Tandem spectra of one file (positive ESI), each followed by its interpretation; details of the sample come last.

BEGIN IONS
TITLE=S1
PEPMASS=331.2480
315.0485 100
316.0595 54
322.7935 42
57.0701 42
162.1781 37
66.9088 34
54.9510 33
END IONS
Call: Best ion formula, uncertain: C18H35O5+. This ion alone may not settle the call. Elutes at 286 s.

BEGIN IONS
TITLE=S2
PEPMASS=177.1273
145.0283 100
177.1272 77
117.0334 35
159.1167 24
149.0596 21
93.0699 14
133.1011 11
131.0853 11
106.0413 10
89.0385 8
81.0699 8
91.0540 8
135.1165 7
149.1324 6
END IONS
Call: The ion is C12H17O+. Elutes at 287 s.

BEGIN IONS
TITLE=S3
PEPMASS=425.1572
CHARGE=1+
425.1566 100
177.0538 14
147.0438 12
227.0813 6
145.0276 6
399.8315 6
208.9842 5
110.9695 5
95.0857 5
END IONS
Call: Best ion formula, uncertain: C22H26NaO7+. (p = 0.86). Elutes at 290 s.
Annotated peaks: m/z 95.0857 C7H11+; m/z 110.9695 C2NaO4+; m/z 145.0276 C9H5O2+; m/z 147.0438 C9H7O2+; m/z 177.0538 C10H9O3+; m/z 425.1566 precursor

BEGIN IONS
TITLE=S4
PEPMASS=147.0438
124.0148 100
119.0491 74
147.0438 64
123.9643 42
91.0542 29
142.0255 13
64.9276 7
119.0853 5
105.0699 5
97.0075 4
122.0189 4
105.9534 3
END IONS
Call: The ion is C9H7O2+. Elutes at 291 s.

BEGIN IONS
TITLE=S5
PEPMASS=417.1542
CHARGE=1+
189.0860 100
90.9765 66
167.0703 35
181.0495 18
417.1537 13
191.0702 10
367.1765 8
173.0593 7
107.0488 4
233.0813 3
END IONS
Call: Best ion formula, uncertain: C22H25O8+. This spectrum alone may not be enough to confirm it. Some main peaks are unassigned, so the spectrum may be mixed. Elutes at 295 s.

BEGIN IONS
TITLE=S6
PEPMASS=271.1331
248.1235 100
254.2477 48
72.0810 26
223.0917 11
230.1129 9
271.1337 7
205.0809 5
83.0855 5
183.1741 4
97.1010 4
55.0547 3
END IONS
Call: Best ion formula, uncertain: C17H19O3+. This scan alone may not settle the call. Some main peaks are unassigned, so the spectrum may be mixed. Elutes at 296 s.

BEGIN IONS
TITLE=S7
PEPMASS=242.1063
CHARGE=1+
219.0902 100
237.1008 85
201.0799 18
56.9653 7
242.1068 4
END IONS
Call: Likely metal adduct ion. (p = 0.60). Elutes at 297 s.

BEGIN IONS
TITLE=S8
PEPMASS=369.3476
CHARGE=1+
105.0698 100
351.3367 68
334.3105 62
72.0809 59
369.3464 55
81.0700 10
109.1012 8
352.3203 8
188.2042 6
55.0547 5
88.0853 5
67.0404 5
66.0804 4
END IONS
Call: A weak lead: FA 18:1;O amide of putrescine, C22H44N2O2, [M+H]+. (p = 0.80). Elutes at 304 s.
Annotated peaks: m/z 55.0547 C4H7+; m/z 72.0809 C4H10N+; m/z 81.0700 C6H9+; m/z 105.0698 C8H9+; m/z 109.1012 C8H13+; m/z 334.3105 C22H40NO+ loss of H2O + NH3; m/z 351.3367 C22H43N2O+ loss of H2O; m/z 352.3203 C22H42NO2+ loss of NH3; m/z 369.3464 precursor

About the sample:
Source given for the study: environmental samples
Acquired on: Q Exactive
Sample: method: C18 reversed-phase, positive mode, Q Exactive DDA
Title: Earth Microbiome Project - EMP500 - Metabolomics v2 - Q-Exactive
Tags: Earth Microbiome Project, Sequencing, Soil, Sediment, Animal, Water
